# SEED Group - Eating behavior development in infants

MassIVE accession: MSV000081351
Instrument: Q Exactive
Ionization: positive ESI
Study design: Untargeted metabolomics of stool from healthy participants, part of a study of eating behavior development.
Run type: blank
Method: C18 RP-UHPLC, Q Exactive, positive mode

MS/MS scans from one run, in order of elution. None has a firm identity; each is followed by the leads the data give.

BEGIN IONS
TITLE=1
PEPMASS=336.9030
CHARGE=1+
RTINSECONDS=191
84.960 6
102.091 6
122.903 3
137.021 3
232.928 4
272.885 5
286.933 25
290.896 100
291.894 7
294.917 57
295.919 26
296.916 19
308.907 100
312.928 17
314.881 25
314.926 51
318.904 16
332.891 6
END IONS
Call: Reads as inorganic or metal-containing ion.

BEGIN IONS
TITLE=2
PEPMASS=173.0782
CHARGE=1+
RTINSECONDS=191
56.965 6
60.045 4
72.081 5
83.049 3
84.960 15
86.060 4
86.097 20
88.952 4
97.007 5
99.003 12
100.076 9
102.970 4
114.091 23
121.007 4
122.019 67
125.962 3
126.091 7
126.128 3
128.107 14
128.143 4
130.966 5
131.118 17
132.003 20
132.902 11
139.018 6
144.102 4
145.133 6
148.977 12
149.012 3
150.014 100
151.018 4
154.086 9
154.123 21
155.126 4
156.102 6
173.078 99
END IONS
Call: Formula: undetermined. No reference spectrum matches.

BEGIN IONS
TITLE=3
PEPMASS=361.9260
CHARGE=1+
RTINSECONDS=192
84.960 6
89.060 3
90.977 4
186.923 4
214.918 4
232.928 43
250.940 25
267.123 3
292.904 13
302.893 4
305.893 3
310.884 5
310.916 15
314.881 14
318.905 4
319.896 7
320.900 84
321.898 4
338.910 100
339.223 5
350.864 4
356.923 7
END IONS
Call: Reads as inorganic or metal-containing ion.

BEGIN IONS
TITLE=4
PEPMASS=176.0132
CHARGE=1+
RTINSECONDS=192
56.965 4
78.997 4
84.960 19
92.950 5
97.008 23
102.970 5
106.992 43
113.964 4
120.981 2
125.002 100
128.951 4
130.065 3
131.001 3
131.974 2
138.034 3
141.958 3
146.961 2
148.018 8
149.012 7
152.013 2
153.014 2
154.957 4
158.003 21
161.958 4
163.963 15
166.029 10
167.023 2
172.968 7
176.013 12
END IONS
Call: Likely calcium adduct ion: CaC6H6N3O+.

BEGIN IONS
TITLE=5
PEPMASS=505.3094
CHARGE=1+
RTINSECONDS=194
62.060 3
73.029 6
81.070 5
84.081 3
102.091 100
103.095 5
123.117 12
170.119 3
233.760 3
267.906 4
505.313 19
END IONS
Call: Fragments with one fitting formula: 123.117 C9H15+, 102.091 C5H12NO+, 73.029 C3H5O2+. Ranked ion formulas (unconfirmed): C28H45N2O4S+ 0.33. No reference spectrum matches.

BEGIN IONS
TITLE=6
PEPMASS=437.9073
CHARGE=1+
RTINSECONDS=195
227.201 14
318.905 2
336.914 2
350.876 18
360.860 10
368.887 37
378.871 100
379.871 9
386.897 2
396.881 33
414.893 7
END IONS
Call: Reads as inorganic or metal-containing ion.

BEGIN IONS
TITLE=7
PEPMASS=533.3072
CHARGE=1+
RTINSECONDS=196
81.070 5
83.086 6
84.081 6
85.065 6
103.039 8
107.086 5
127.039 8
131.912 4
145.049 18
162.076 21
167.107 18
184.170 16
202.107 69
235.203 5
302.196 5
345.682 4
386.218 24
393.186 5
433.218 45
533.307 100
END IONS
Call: Tentative composition C23H47O13+. The selected precursor is its M+2 isotope peak.

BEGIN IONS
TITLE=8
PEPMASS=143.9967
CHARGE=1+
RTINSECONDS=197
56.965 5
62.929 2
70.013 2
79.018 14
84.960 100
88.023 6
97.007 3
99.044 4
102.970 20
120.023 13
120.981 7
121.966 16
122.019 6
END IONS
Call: Reads as inorganic or metal-containing ion.

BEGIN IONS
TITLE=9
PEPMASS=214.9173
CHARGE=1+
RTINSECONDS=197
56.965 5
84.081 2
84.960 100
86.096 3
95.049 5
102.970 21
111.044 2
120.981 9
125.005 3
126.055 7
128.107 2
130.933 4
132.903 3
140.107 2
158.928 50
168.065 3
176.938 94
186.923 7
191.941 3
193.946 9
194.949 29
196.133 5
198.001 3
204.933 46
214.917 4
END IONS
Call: Reads as inorganic or metal-containing ion.

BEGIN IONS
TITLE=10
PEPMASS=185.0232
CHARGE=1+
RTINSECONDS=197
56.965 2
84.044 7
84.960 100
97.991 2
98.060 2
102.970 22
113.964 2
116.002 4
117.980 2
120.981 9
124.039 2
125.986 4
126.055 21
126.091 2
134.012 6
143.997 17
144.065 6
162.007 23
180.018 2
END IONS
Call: Likely calcium adduct ion: CaC5H9N2O3+.

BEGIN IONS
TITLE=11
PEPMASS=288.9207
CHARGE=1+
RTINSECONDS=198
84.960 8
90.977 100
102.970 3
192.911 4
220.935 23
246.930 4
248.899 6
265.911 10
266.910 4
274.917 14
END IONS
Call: Reads as inorganic or metal-containing ion.

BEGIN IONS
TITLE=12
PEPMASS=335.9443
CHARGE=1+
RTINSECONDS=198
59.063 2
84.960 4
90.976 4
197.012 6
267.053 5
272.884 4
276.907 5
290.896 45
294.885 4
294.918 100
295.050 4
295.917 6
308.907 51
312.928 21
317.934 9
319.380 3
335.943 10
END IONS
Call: Reads as inorganic or metal-containing ion.

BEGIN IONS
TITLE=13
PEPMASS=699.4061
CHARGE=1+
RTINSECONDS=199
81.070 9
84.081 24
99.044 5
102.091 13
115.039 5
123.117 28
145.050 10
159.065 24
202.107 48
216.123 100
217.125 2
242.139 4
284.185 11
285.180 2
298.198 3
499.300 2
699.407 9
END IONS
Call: Fragments with one fitting formula: 123.117 C9H15+, 115.039 C5H7O3+, 84.081 C5H10N+, 81.070 C6H9+. Commonly read as 84.081 (lysine or pipecolate immonium), though other structures fit. Formula: undetermined. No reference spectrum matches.

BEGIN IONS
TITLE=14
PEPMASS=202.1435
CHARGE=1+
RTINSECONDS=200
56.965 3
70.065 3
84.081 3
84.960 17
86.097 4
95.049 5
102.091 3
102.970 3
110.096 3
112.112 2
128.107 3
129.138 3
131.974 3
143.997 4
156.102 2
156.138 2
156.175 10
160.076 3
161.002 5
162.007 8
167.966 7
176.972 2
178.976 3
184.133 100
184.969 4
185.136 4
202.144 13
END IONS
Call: Tentative composition C10H20NO3+.
Fragment ions: 202.144 C10H20NO3+ (precursor); 184.133 C10H18NO2+ (H2O lost); 95.049 C6H7O+ (C4H13NO2 lost); 86.097 C5H12N+ (C5H8O3 lost)

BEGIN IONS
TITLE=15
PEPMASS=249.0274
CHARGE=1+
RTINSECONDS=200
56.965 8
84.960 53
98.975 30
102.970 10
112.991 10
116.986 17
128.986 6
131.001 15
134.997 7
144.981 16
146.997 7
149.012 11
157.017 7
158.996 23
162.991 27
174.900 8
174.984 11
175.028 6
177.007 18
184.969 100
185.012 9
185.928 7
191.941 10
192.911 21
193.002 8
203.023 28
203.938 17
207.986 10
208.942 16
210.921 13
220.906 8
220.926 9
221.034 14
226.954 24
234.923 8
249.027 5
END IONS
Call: Reads as inorganic or metal-containing ion.

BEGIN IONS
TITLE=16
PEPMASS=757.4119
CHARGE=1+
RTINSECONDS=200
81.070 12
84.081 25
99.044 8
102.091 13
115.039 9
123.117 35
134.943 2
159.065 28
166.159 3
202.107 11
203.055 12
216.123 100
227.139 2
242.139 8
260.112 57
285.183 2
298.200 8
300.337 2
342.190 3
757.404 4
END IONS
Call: Fragments with one fitting formula: 123.117 C9H15+, 115.039 C5H7O3+, 102.091 C5H12NO+, 99.044 C5H7O2+, 84.081 C5H10N+, 81.070 C6H9+. Commonly read as 84.081 (lysine or pipecolate immonium), though other structures fit. Ranked ion formulas (unconfirmed): C37H61N2O14+ 0.16. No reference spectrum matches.
